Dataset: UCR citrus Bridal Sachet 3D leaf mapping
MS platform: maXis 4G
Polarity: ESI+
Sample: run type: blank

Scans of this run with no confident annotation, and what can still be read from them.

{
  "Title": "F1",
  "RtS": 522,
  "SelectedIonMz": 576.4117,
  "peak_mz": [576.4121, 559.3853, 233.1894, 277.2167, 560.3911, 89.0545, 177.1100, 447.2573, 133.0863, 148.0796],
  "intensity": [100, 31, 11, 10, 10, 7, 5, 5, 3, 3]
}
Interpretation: [M+NH4]+ of C30H54O9, probably Anapoe-X-114, CC(C)(C)CC(C)(C)c1ccc(OCCOCCOCCOCCOCCOCCOCCOCCO)cc1. Class: Benzene and substituted derivatives. (p = 0.72).
Peaks:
447.2573 C22H39O9+
559.3853 C30H55O9+ loss of NH3
576.4121 precursor
Chance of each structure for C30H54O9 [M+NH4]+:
Anapoe-X-114, CC(C)(C)CC(C)(C)c1ccc(OCCOCCOCCOCCOCCOCCOCCOCCO)cc1 72%
CCCCCCCCc1ccc(OCCOCCOCCOCCOCCOCCOCCOCCO)cc1 4%
none of these 24%

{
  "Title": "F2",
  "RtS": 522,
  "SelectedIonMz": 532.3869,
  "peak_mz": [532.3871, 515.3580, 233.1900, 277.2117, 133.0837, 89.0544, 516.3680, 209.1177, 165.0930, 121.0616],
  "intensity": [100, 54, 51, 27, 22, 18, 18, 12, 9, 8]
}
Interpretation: [M+NH4]+ of C28H50O8, probably CC(C)(C)CC(C)(C)c1ccc(OCCOCCOCCOCCOCCOCCOCCO)cc1. Class: Benzene and substituted derivatives. (p = 0.72).
Peaks:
209.1177 C12H17O3+
515.3580 C28H51O8+ loss of NH3
532.3871 precursor
Chance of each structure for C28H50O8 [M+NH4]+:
CC(C)(C)CC(C)(C)c1ccc(OCCOCCOCCOCCOCCOCCOCCO)cc1 72%
CCCCCC(C)(C)c1ccc(OCCOCCOCCOCCOCCOCCOCCO)cc1 4%
none of these 24%

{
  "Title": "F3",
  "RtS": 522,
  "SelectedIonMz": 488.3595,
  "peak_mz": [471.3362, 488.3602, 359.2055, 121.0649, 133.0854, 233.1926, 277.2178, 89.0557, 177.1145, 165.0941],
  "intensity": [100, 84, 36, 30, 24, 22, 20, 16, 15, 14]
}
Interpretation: Ion formula C26H50NO7+; adduct and structure open. A better scan would help confirm this.

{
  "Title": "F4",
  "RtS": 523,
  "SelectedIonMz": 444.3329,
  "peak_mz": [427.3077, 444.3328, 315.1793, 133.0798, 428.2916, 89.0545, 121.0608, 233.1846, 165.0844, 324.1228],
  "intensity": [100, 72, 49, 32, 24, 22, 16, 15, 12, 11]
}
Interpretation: [M+NH4]+ of C24H42O6, probably CC(C)(C)CC(C)(C)c1ccc(OCCOCCOCCOCCOCCO)cc1. A better scan would help confirm this. (p = 0.73).
Peaks:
315.1793 C16H27O6+
427.3077 C24H43O6+ loss of NH3
444.3328 precursor
Chance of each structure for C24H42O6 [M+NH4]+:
CC(C)(C)CC(C)(C)c1ccc(OCCOCCOCCOCCOCCO)cc1 73%
none of these 27%

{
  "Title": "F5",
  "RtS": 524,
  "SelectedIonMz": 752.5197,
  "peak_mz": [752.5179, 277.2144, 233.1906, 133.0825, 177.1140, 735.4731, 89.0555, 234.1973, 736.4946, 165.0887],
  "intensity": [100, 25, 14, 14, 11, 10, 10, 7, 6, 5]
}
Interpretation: Ion formula C38H74NO13+; adduct and structure open. A better scan would help confirm this. (p = 0.97)

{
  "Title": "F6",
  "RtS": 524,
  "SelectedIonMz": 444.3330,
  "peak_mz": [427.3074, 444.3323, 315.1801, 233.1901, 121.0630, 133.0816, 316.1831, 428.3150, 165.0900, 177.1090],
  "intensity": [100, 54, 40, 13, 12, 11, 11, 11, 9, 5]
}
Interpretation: [M+NH4]+ of C24H42O6, probably CC(C)(C)CC(C)(C)c1ccc(OCCOCCOCCOCCOCCO)cc1. Class: Benzene and substituted derivatives. A better scan would help confirm this. (p = 0.73).
Peaks:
315.1801 C16H27O6+
427.3074 C24H43O6+ loss of NH3
444.3323 precursor
Chance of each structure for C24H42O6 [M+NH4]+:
CC(C)(C)CC(C)(C)c1ccc(OCCOCCOCCOCCOCCO)cc1 73%
none of these 27%

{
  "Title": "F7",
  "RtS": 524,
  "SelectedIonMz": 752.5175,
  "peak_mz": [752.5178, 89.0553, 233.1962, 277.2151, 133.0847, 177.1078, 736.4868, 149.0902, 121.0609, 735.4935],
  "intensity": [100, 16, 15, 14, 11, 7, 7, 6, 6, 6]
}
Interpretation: Ion formula probably C38H74NO13+. A better scan would help confirm this.

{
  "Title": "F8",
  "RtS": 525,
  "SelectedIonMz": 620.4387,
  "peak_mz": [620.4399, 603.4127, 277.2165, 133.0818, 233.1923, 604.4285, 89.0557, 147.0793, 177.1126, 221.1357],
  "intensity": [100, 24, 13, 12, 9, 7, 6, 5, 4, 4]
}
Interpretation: C32H62NO10+; most likely C32H58O10 as [M+NH4]+. No structure assigned. Class: Phenol ethers. (p = 0.74).
Peaks:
147.0793 C10H11O+
221.1357 C10H21O5+
603.4127 C32H59O10+ loss of NH3
620.4399 precursor
Chance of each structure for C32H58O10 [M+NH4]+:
CCCCCCCCc1ccc(OCCOCCOCCOCCOCCOCCOCCOCCOCCO)cc1 45%
CC(C)CCCCCc1ccc(OCCOCCOCCOCCOCCOCCOCCOCCOCCO)cc1 12%
CCCCCCCCc1ccccc1OCCOCCOCCOCCOCCOCCOCCOCCOCCO 4%
none of these 39%

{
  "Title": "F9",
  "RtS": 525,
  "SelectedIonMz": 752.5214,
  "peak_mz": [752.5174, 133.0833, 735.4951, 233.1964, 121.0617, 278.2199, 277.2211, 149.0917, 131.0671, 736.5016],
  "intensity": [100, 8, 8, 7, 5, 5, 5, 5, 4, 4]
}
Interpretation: Ion formula probably C38H74NO13+. A better scan would help confirm this.

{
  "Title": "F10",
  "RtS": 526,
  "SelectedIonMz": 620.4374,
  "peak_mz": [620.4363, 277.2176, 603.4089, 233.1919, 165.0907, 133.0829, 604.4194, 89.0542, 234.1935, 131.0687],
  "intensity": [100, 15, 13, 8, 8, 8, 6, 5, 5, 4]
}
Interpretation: [M+NH4]+ of C32H58O10; best candidate, uncertain: Igepal CA, CC(C)(C)CC(C)(C)c1ccc(OCCOCCOCCOCCOCCOCCOCCOCCOCCO)cc1. (p = 0.54).
Peaks:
131.0687 C6H11O3+
603.4089 C32H59O10+ loss of NH3
620.4363 precursor
Chance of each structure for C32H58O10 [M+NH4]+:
Igepal CA, CC(C)(C)CC(C)(C)c1ccc(OCCOCCOCCOCCOCCOCCOCCOCCOCCO)cc1 54%
CCCCCCCCc1ccc(OCCOCCOCCOCCOCCOCCOCCOCCOCCO)cc1 13%
none of these 33%

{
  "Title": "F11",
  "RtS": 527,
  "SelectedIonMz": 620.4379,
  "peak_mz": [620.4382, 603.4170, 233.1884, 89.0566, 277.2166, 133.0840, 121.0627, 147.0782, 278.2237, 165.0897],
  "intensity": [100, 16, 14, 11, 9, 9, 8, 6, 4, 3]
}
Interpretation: Ion formula probably C32H62NO10+.

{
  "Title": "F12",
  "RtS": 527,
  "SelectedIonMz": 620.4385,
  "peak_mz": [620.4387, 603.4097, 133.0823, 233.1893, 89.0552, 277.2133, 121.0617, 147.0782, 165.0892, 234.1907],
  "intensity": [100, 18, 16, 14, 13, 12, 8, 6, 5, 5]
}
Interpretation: Ion formula C32H62NO10+; adduct and structure open. A better scan would help confirm this.

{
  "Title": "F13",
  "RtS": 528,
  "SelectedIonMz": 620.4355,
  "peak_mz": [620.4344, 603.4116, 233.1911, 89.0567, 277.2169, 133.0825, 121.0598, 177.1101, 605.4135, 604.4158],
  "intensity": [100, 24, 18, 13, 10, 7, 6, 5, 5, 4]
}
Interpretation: C32H62NO10+; most likely C32H58O10 as [M+NH4]+. No structure assigned. (p = 0.77).
Peaks:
603.4116 C32H59O10+ loss of NH3
620.4344 precursor
Chance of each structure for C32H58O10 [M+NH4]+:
CCCCCCCCc1ccc(OCCOCCOCCOCCOCCOCCOCCOCCOCCO)cc1 38%
CC(C)CCCCCc1ccc(OCCOCCOCCOCCOCCOCCOCCOCCOCCO)cc1 10%
none of these 52%

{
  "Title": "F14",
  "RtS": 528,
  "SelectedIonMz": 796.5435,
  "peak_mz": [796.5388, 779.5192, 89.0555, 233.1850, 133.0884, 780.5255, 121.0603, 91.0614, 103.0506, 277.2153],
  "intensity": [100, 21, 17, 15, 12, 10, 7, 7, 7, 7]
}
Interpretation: Ion formula probably C40H78NO14+. A better scan would help confirm this.

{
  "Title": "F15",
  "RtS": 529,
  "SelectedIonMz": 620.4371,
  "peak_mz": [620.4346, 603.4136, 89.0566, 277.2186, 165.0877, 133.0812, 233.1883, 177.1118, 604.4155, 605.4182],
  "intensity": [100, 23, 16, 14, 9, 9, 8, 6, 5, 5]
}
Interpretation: C32H62NO10+; most likely C32H58O10 as [M+NH4]+. No structure assigned.
